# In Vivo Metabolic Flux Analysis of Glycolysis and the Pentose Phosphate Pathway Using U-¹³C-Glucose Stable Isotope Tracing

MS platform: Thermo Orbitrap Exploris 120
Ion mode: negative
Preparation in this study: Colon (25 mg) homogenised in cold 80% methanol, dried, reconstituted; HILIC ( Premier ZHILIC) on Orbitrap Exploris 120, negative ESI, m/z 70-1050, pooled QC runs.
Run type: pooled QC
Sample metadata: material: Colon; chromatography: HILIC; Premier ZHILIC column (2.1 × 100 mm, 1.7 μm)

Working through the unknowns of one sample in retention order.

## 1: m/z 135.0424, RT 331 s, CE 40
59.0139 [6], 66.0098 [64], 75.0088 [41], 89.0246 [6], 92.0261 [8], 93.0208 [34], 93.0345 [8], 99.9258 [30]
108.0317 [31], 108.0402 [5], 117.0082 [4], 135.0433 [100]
Mass differences fit HCN to 108.0317. Likely formula C4H4N6 ([M-H]-, ion C4H3N6-). The spectrum may be mixed.

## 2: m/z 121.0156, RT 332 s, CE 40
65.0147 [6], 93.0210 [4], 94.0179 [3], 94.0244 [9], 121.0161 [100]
Mass differences fit CO to 93.0210. Tentative composition C4HN4O-.

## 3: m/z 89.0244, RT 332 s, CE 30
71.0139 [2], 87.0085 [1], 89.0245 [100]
Mass differences fit H2O to 71.0139. Likely formula C3H6O3 ([M-H]-, ion C3H5O3-). This scan alone may not settle the call.
Candidates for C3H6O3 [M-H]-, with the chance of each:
- 11% Lactic acid, CC(O)C(=O)O
- 9% Dihydroxyacetone, O=C(CO)CO
- 4% Glyceraldehyde, O=CC(O)CO
- 3% 3,3-dihydroxypropanal, O=CCC(O)O
- 3% prop-2-ene-1,1,2-triol, C=C(O)C(O)O
- 70% none of these

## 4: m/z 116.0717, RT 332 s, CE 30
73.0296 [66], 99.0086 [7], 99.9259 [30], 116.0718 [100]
[M-H]- of C5H11NO2; a weak lead is VALINE, CC(C)C(N)C(=O)O or something close to it. Class: Carboxylic acids and derivatives. This scan alone may not settle the call. The spectrum may be mixed.
Candidates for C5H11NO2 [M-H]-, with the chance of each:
- 52% VALINE, CC(C)C(N)C(=O)O
- 3% Norvaline, CCCC(N)C(=O)O
- 45% none of these

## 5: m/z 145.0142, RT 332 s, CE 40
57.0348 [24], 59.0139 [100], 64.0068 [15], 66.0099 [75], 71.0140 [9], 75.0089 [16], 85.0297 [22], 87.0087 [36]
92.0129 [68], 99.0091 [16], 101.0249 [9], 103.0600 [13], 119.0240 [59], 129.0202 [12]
Mass differences fit CH2O2 to 99.0091, C3H2O3 to 59.0139. Main product ions: 87.0087 C3H3O3-, 59.0139 C2H3O2-, 57.0348 C3H5O-. Composition C5H5O5-; not identified further.

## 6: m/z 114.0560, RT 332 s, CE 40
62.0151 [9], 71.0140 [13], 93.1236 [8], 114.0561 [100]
Likely formula C5H9NO2 ([M-H]-, ion C5H8NO2-).

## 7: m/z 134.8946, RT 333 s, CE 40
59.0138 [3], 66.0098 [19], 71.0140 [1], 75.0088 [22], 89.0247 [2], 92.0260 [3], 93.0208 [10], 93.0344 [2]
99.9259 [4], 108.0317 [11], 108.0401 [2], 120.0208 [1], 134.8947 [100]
Unassigned.

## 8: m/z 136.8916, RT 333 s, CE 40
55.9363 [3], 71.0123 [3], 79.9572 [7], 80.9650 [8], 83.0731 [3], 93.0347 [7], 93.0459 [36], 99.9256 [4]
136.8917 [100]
Reads as inorganic or metal-containing ion. This scan alone may not settle the call.

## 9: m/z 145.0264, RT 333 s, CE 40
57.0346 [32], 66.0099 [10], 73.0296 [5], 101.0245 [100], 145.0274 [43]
Composition C5HN6-; not identified further. This scan alone may not settle the call. Much of the strong signal is not assigned to this ion. The spectrum may be mixed.

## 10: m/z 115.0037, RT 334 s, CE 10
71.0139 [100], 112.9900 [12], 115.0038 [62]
Mass differences fit CO2 to 71.0139. Likely formula C4H4O4 ([M-H]-, ion C4H3O4-). This scan alone may not settle the call.
Candidates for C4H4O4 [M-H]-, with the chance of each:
- 37% Fumaric acid, O=C(O)C=CC(=O)O
- 5% 3-hydroxy-4-oxobut-2-enoic acid, O=CC(O)=CC(=O)O
- 4% 2-methyl-3-oxooxirane-2-carboxylic acid, CC1(C(=O)O)OC1=O
- 54% none of these

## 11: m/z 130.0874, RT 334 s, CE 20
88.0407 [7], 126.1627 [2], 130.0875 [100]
Mass differences fit C3H6 to 88.0407. Composition C6H12NO2-; not identified further. This scan alone may not settle the call.

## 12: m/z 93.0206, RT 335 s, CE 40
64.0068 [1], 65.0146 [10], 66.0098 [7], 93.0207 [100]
Mass differences fit HCN to 66.0098. Likely formula C3H2N4 ([M-H]-, ion C3HN4-).

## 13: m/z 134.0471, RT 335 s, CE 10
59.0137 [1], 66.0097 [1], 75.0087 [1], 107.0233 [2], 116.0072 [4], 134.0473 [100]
Composition C5H4N5-; not identified further.

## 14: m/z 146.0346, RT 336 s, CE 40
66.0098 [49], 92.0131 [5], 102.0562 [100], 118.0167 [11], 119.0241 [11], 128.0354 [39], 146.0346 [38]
No annotation. The spectrum may be mixed.

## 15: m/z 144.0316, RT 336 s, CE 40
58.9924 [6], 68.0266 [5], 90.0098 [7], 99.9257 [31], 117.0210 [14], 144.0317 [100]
Mass differences fit HCN to 117.0210. Composition C6H2N5-; not identified further.

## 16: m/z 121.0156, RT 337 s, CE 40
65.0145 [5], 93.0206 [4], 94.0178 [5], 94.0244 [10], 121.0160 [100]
Mass differences fit CO to 93.0206. Tentative composition C4HN4O-.

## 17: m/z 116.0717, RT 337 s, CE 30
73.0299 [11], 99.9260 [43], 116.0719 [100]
Composition C5H10NO2-; not identified further.

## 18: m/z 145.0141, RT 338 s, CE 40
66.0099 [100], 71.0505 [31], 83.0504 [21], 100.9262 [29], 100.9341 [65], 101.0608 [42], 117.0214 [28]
Tentative composition C5H5O5-. The spectrum may be mixed.

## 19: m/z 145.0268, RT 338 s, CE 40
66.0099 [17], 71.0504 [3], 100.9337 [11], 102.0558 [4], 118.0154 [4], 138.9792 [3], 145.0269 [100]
Mass differences fit HCN to 118.0154. Composition C5HN6-; not identified further. This scan alone may not settle the call.

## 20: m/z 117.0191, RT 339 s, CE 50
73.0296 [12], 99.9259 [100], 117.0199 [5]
Composition C4H5O4-; not identified further. The spectrum may be mixed.

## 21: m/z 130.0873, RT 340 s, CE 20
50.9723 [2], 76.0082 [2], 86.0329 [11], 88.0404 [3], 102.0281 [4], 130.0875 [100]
Tentative composition C6H12NO2-. The spectrum may be mixed.

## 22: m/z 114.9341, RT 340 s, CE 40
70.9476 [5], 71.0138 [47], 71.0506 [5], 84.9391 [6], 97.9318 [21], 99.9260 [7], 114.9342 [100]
No annotation. The spectrum may be mixed.

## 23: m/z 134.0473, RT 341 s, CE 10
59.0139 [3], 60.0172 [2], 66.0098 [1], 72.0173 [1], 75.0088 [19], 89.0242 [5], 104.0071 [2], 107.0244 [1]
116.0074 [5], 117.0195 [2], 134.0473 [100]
Composition C5H4N5-; not identified further.

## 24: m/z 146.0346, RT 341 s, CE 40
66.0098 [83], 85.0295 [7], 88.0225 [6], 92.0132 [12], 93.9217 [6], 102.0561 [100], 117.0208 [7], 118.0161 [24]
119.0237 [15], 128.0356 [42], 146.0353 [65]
By mass alone: 85.0295 C4H5O2-. The spectrum may be mixed.

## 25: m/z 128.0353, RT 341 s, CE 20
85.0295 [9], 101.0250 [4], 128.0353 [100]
Mass differences fit HCN to 101.0250, HNCO to 85.0295. Composition C5H6NO3-; not identified further. This scan alone may not settle the call.

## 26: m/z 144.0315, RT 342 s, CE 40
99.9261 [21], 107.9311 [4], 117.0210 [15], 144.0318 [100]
Mass differences fit HCN to 117.0210. Composition C6H2N5-; not identified further. This scan alone may not settle the call.

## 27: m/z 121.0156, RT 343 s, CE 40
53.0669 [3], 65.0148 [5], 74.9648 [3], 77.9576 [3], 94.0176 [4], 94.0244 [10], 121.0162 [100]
Tentative composition C4HN4O-. This scan alone may not settle the call.

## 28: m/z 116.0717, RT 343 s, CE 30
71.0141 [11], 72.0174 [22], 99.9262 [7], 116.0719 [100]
Mass differences fit C2H7N to 71.0141. Likely formula C5H11NO2 ([M-H]-, ion C5H10NO2-). The spectrum may be mixed.

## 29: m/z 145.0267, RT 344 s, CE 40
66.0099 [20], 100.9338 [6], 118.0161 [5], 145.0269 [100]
Mass differences fit HCN to 118.0161. Likely formula C5H2N6 ([M-H]-, ion C5HN6-).
